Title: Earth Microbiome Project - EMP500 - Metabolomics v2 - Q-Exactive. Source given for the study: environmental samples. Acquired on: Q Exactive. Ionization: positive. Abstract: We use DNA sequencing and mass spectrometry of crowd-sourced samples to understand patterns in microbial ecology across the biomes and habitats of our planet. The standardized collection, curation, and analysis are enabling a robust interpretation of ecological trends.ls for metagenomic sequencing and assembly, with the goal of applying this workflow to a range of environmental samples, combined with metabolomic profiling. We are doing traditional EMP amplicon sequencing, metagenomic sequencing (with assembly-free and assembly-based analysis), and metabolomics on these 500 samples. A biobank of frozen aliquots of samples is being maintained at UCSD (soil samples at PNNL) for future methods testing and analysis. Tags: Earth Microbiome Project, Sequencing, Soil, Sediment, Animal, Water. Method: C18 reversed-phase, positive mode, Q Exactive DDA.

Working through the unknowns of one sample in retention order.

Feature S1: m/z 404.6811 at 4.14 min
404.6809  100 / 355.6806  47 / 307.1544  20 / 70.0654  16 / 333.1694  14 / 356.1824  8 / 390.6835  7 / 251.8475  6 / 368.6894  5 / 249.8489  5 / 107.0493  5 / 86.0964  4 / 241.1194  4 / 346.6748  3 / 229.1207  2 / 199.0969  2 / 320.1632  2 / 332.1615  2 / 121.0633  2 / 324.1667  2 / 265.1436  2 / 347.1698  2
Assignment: Fragments with one fitting formula: 107.0493 C7H7O+, 86.0964 C5H12N+, 70.0654 C4H8N+. Commonly read as 70.0654 (proline immonium), though other structures fit.

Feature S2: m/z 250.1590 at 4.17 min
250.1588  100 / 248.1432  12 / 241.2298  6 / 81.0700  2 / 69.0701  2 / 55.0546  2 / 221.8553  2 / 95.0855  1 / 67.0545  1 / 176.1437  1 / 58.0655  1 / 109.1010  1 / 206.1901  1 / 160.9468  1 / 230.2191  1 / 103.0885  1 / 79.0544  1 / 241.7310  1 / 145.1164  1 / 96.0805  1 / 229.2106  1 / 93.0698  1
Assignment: Best ion formula, uncertain: C18H20N+.

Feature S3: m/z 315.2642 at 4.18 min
256.1905  100 <C14H26NO3+ (C3H9N lost)> / 172.1694  49 <C10H22NO+ (C7H13NO2 lost)> / 60.0812  23 <C3H10N+> / 85.0284  17 <C4H5O2+> / 196.1693  12 <C12H22NO+ (C5H13NO2 lost)> / 315.2655  5 <C17H35N2O3+ (precursor)> / 88.0758  2
Assignment: Best ion formula, uncertain: C17H35N2O3+.

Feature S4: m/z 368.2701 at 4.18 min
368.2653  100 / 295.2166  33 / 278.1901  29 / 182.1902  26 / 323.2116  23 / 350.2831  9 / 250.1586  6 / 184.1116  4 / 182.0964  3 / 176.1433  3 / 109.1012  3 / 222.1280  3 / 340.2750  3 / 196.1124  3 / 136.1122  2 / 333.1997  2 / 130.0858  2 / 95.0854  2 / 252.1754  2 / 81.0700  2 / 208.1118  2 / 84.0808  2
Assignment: Neutral losses: C2H7N to 323.2116. Fragments with one fitting formula: 136.1122 C9H14N+, 130.0858 C6H12NO2+, 109.1012 C8H13+, 95.0854 C7H11+, 84.0808 C5H10N+, 81.0700 C6H9+. Tentative formulas, best first: C23H34N3O+ 0.09.

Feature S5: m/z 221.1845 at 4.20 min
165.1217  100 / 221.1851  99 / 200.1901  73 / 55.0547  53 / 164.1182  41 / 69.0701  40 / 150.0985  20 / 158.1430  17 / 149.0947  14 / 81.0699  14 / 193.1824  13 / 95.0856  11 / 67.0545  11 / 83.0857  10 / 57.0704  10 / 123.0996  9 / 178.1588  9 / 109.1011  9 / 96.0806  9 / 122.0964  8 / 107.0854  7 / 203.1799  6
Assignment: Best ion formula, uncertain: C13H22N3+. The selected precursor is its M+1 isotope peak.

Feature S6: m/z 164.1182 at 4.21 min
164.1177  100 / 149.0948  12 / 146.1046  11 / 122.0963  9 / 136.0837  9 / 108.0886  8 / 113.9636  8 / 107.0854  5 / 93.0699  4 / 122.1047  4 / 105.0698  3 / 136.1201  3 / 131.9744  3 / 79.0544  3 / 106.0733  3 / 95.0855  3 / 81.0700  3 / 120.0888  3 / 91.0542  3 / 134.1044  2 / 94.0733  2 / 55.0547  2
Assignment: Best ion formula, uncertain: C9H14N3+.

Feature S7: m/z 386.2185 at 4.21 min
386.2185  100 <C20H28N5O3+ (precursor)> / 354.1922  90 <C19H24N5O2+ (CH4O lost)> / 71.0494  54 <C4H7O+> / 337.1656  50 <C19H21N4O2+ (CH7NO lost)> / 246.0984  36 <C11H12N5O2+ (C9H16O lost)> / 141.1272  25 <C9H17O+> / 109.1011  17 <C8H13+> / 187.0499  13 <C10H7N2O2+ (C10H21N3O lost)> / 67.0545  11 <C5H7+> / 311.1869  9 <C18H23N4O+ (C2H5NO2 lost)> / 325.1656  8 <C18H21N4O2+ (C2H7NO lost)> / 217.0721  5 <C10H9N4O2+ (C10H19NO lost)> / 229.0713  3 / 193.0606  3 / 267.0873  2
Assignment: Likely formula C20H27N5O3 ([M+H]+, ion C20H28N5O3+).

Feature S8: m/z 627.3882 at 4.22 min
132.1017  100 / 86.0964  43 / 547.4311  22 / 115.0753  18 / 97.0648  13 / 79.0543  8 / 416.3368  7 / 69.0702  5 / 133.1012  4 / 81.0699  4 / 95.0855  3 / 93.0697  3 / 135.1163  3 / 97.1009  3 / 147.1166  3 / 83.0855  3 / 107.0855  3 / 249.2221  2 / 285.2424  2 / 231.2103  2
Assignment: Neutral losses: SO3 to 547.4311. Fragments with one fitting formula: 132.1017 C6H14NO2+, 115.0753 C6H11O2+, 97.0648 C6H9O+, 86.0964 C5H12N+, 79.0543 C6H7+, 69.0702 C5H9+. Commonly read as 86.0964 (leucine or isoleucine immonium), though other structures fit. Tentative formulas, best first: C29H59N2O10S+ 0.09.
